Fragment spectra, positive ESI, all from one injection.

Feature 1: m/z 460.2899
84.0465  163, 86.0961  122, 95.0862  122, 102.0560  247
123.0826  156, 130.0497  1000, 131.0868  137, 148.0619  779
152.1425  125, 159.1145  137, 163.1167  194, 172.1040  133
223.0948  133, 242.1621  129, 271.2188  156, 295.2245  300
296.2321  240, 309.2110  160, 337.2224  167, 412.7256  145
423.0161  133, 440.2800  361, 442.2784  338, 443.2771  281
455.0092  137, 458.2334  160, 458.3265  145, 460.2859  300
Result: Tentative composition C23H42NO8+. Eluted at 4.4 min.

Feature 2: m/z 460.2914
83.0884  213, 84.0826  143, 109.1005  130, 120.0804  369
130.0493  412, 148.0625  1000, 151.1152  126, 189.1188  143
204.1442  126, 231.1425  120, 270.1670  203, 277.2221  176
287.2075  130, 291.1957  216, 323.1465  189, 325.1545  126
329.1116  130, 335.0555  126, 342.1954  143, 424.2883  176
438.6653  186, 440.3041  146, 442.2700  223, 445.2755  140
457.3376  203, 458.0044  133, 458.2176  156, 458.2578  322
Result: Fragments with one fitting formula: 130.0493 C5H8NO3+, 120.0804 C8H10N+, 109.1005 C8H13+. Commonly read as 120.0804 (phenylalanine immonium), though other structures fit. Eluted at 4.6 min.

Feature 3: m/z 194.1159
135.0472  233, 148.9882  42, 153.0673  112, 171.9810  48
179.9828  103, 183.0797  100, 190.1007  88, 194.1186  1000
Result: Tentative composition C11H16NO2+. This scan alone may not settle the call. Eluted at 4.5 min.

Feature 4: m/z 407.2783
96.0437  121, 116.0693  137, 117.0687  151, 155.0840  126
156.0783  132, 161.1306  124, 162.0646  115, 163.0721  110
171.1161  143 C13H15+, 185.1413  115, 187.1384  129, 197.1275  137
211.1483  209 C16H19+ (loss of C8H20O5), 213.1593  110, 231.1303  113, 235.1692  113 C15H23O2+ (loss of C9H16O3)
325.2621  170, 335.2411  181, 336.2246  115, 337.2141  146 C23H29O2+ (loss of CH10O3)
339.2182  203 C19H31O5+ (loss of C5H8), 353.2465  1000 C24H33O2+ (loss of 3 H2O), 371.2585  450 C24H35O3+ (loss of 2 H2O), 373.2106  121
389.2670  220 C24H37O4+ (loss of H2O), 390.2741  113 C24H38O4+•, 405.2642  190, 407.2783  225 precursor
Result: Ion C24H39O5+, likely [M+H]+ of C24H38O5; structure open. Eluted at 4.3 min.
Possible structures (probability): 3-alpha-7-beta-12-keto, CC(CCC(=O)O)C1CCC2C3C(O)CC4CC(O)CCC4(C)C3CC(=O)C12C as [M+H]+: 12%; 7-Ketodeoxycholic acid, CC(CCC(=O)O)C1CCC2C3C(=O)CC4CC(O)CCC4(C)C3CC(O)C12C as [M+H]+: 7%; CC(CCC(=O)O)C1CCC2C3C(O)C(O)C4CC(O)CCC4(C)C3CC(O)C12C as [M+H-H2O]+: 4%; something else: 77%

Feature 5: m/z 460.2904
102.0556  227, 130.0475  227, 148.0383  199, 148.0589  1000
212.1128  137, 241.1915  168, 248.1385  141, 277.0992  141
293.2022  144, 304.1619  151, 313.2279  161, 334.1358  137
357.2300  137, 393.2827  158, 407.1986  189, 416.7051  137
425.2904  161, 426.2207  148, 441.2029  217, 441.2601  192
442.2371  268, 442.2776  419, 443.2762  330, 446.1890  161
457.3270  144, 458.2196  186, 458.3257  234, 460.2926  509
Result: Tentative composition C23H42NO8+. This scan alone may not settle the call. Some main peaks are unassigned, so the spectrum may be mixed. Eluted at 4.3 min.

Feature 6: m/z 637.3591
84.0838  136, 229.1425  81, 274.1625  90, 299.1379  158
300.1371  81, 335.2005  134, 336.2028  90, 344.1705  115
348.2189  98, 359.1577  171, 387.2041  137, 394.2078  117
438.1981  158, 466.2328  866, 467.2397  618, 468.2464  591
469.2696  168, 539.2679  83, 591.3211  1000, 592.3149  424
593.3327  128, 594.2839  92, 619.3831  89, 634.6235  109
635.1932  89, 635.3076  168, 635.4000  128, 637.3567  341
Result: Losses from the precursor: C2H6O to 591.3211. Eluted at 4.6 min.

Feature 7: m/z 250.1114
93.0698  29 C7H9+ (loss of C4H7N5S), 123.1197  45, 131.0003  47, 134.0488  127
145.1009  39, 147.0720  33, 152.0578  27, 174.1353  60
182.0492  653 C6H8N5S+ (loss of C5H8), 183.0053  34, 183.0332  27, 184.0468  31
186.9553  47, 194.0455  63, 195.0662  34, 205.8969  34
210.1492  34, 212.0279  27, 212.1719  35, 214.1091  37 C11H12N5+ (loss of H4S)
221.0371  31, 221.0712  28, 223.1615  28, 237.0965  41
237.8138  36, 241.1011  37, 247.0657  36, 250.1122  1000 precursor
Result: Tentative composition C11H16N5S+. Eluted at 4.6 min.
Possible structures for C11H15N5S [M+H]+ (probability): N-(3-methylbut-2-enyl)-2-methylsulfanyl-7H-purin-6-amine, CSc1nc(NCC=C(C)C)c2[nH]cnc2n1: 31%; N-(3-methylbut-3-enyl)-2-methylsulfanyl-7H-purin-6-amine, C=C(C)CCNc1nc(SC)nc2nc[nH]c12: 4%; something else: 65%

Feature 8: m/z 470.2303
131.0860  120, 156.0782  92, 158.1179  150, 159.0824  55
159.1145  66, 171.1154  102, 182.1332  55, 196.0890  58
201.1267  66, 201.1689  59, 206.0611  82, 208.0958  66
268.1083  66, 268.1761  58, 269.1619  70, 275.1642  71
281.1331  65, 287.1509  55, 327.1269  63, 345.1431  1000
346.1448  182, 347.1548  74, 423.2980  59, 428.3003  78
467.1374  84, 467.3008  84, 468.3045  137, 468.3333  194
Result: Fragments with one fitting formula: 158.1179 C8H16NO2+, 131.0860 C10H11+. Eluted at 4.4 min.

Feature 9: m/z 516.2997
125.0960  78 C8H13O+, 126.0241  209, 133.0947  100, 137.0952  125 C9H13O+
145.0999  127, 159.1175  133 C12H15+, 161.1300  74, 175.1135  80
189.1550  81, 197.1275  112, 213.1656  119, 227.1382  121
262.1065  72 C14H16NO4+, 319.2423  199 C24H31+ (loss of C2H15NO7S), 337.2540  269, 390.1930  72 C18H32NO6S+ (loss of C8H14O)
462.2646  1000, 463.2672  192, 473.3191  77, 480.2765  578 C26H42NO5S+ (loss of 2 H2O)
481.3002  133 C26H43NO7+•, 482.3027  102, 498.2811  184, 499.2981  94
513.2430  83, 513.2784  84, 513.3183  75, 516.2983  136 precursor
Result: [M+H]+ of C26H45NO7S; a weak lead is Taurocholic acid, CC(CCC(=O)NCCS(=O)(=O)O)C1CCC2C3C(O)CC4CC(O)CCC4(C)C3CC(O)C12C or something close to it. Eluted at 4.6 min.
Possible structures for C26H45NO7S [M+H]+ (probability): taurohyocholic acid, CC(CCC(=O)NCCS(=O)(=O)O)C1CCC2C3C(O)C(O)C4CC(O)CCC4(C)C3CCC12C: 19%; CC(CCC(=O)NCCS(=O)(=O)O)C1CCC2C3(O)CCC4CC(O)CCC4(C)C3CC(O)C12C: 5%; Taurocholic acid, CC(CCC(=O)NCCS(=O)(=O)O)C1CCC2C3C(O)CC4CC(O)CCC4(C)C3CC(O)C12C: 3%; something else: 73%

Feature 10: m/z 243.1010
75.0145  65, 79.0560  120, 84.0825  39, 105.0309  60
107.0487  274 C7H7O+ (loss of C8H8O2), 115.0556  63, 123.0434  564 C7H7O2+ (loss of C8H8O), 125.0476  68
133.0647  723 C9H9O+ (loss of C6H6O2), 149.0608  162, 149.9524  57, 159.0127  76
167.0838  76, 187.1100  65, 196.9593  57, 202.0961  76
204.0929  167, 207.1363  65, 210.1554  47, 217.1331  60
218.1091  97, 219.1462  120, 221.1473  73, 229.1003  57
230.0864  44, 234.1113  89, 235.2068  57, 243.1031  1000 precursor
Result: [M+H]+ of C15H14O3; best candidate, uncertain: Equol, Oc1ccc(C2COc3cc(O)ccc3C2)cc1. Eluted at 4.4 min.
Possible structures for C15H14O3 [M+H]+ (probability): Equol, Oc1ccc(C2COc3cc(O)ccc3C2)cc1: 58%; 7,4'-Dihydroxyflavan, Oc1ccc(C2CCc3ccc(O)cc3O2)cc1: 3%; 2-(3-hydroxyphenyl)-3,4-dihydro-2H-chromen-7-ol, Oc1cccc(C2CCc3ccc(O)cc3O2)c1: 3%; something else: 36%

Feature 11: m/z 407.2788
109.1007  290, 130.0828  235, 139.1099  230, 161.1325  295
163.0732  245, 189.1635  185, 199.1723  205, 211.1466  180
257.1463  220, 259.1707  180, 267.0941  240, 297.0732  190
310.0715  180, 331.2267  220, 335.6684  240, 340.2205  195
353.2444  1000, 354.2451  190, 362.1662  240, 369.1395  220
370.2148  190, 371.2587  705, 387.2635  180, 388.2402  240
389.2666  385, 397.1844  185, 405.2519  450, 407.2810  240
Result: Ion C24H39O5+, likely [M+H]+ of C24H38O5; structure open. Some main peaks are unassigned, so the spectrum may be mixed. Eluted at 4.6 min.

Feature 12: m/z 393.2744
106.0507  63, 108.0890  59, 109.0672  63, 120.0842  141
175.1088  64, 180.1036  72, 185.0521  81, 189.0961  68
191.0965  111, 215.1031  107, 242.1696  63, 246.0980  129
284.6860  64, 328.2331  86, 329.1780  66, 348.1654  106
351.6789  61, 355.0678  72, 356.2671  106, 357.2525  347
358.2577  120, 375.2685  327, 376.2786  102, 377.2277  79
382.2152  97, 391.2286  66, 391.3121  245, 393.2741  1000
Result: Tentative composition C22H37N2O4+. Eluted at 4.6 min.

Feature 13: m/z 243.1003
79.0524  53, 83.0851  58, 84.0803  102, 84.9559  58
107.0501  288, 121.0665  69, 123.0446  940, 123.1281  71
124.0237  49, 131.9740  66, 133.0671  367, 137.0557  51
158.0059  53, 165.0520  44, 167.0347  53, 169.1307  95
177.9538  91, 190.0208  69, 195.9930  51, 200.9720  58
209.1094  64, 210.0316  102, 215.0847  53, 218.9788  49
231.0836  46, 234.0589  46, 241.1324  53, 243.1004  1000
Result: Fragments with one fitting formula: 123.0446 C7H7O2+, 84.0803 C5H10N+, 83.0851 C6H11+. Eluted at 4.4 min.

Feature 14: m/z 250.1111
93.0718  23, 117.0690  23, 121.1067  21, 134.0446  31
137.0647  16, 151.9895  30, 154.9880  23, 164.0423  30
165.0230  30 C6H5N4S+ (loss of C5H11N), 166.0271  24, 166.1205  28, 176.1097  23
177.0069  16, 179.0712  29, 182.0485  696 C6H8N5S+ (loss of C5H8), 183.0474  82
184.0418  18, 194.0511  59, 198.9987  37, 204.0735  20
206.1064  27, 207.1264  15, 210.0057  24, 219.0523  26
222.1043  16, 226.1423  29, 226.9620  15, 250.1113  1000 precursor
Result: [M+H]+ of C11H15N5S; best candidate, uncertain: N-(3-methylbut-2-enyl)-2-methylsulfanyl-7H-purin-6-amine, CSc1nc(NCC=C(C)C)c2[nH]cnc2n1. This scan alone may not settle the call. Eluted at 4.5 min.
Possible structures for C11H15N5S [M+H]+ (probability): N-(3-methylbut-2-enyl)-2-methylsulfanyl-7H-purin-6-amine, CSc1nc(NCC=C(C)C)c2[nH]cnc2n1: 54%; something else: 46%

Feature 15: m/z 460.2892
84.0737  128, 120.0879  134, 127.0030  105 C5H3O4+, 130.0521  494
131.0334  142 C5H7O4+, 131.0850  128 C10H11+, 137.0979  145, 143.0847  136 C11H11+
144.1024  102 C7H14NO2+, 148.0604  1000 C5H10NO4+, 149.0690  128, 157.0996  105
163.1112  128 C11H15O+, 177.1617  131, 217.1233  210 C14H17O2+, 247.1143  105
270.1770  185, 277.2131  125, 295.2259  330 C18H31O3+ (loss of C5H11NO5), 319.6585  108
338.9924  108, 342.1768  114, 393.3088  122, 440.2428  108
442.2817  244 C23H40NO7+ (loss of H2O), 442.3106  173, 457.7683  114, 460.2871  562 precursor
Result: Tentative composition C23H42NO8+. Eluted at 4.6 min.

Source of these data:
Sample origin: Mus musculus
MS platform: maXis
Study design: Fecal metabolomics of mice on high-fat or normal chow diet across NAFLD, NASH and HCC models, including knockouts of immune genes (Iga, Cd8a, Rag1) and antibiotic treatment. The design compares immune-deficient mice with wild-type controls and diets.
Antibiotics: none
Strain: C57Bl/6
Treatment: normal chow diet
Time: 6 months
Method: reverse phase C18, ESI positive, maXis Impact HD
Material: feces
Genotype: wild type
Extract: ethanol-water (9:1)
Study: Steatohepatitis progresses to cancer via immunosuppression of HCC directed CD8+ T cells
